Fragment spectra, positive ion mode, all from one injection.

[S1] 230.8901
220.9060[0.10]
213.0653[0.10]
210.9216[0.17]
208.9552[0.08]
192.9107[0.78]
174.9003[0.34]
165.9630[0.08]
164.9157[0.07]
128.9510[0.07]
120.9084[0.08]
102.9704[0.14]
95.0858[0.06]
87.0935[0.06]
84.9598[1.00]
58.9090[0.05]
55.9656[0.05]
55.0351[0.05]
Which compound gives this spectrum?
Reads as inorganic or metal-containing ion. Retention 8.3 min.

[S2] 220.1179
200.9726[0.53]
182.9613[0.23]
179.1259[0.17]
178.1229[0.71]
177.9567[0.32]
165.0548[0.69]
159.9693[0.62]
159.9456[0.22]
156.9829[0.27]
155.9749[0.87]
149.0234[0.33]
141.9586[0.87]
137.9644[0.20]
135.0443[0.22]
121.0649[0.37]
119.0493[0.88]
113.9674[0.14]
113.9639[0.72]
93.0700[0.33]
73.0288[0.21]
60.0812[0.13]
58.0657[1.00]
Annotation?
Tentative composition C9H18NO5+. Much of the strong signal is not assigned to this ion. Retention 8.5 min.

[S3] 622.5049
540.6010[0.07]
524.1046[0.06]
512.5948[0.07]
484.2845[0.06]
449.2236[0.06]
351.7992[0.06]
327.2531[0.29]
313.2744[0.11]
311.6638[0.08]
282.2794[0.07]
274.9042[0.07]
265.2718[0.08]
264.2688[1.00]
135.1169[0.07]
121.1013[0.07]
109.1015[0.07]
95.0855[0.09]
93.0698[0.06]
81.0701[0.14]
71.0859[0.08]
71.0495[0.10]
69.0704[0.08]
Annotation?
Tentative composition C37H68NO6+. Retention 7.6 min.
Peak assignments: m/z 327.2531 C19H35O4+; m/z 313.2744 C19H37O3+; m/z 282.2794 C18H36NO+; m/z 264.2688 C18H34N+; m/z 135.1169 C10H15+; m/z 121.1013 C9H13+; m/z 109.1015 C8H13+; m/z 95.0855 C7H11+; m/z 93.0698 C7H9+; m/z 81.0701 C6H9+; m/z 71.0859 C5H11+; m/z 71.0495 C4H7O+; m/z 69.0704 C5H9+

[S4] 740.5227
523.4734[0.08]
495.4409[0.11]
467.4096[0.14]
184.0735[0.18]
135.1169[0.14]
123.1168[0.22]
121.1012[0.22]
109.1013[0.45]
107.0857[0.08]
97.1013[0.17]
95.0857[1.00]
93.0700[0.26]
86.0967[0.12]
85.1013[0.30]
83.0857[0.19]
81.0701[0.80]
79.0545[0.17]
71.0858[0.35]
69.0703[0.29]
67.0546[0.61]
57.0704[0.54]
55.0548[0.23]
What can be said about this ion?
C41H75NO8P+; most likely C41H74NO8P as [M+H]+. No structure assigned. Retention 8.2 min.
Peak assignments: m/z 523.4734 C33H63O4+; m/z 495.4409 C31H59O4+; m/z 467.4096 C29H55O4+; m/z 184.0735 C5H15NO4P+; m/z 135.1169 C10H15+; m/z 123.1168 C9H15+; m/z 121.1012 C9H13+; m/z 109.1013 C8H13+; m/z 107.0857 C8H11+; m/z 97.1013 C7H13+; m/z 95.0857 C7H11+; m/z 93.0700 C7H9+; m/z 86.0967 C5H12N+; m/z 85.1013 C6H13+; m/z 83.0857 C6H11+; m/z 81.0701 C6H9+; m/z 79.0545 C6H7+; m/z 71.0858 C5H11+; m/z 69.0703 C5H9+; m/z 67.0546 C5H7+; m/z 57.0704 C4H9+; m/z 55.0548 C4H7+

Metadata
Organism: Homo sapiens
Mass spectrometer: Q Exactive
Sample: material: human milk
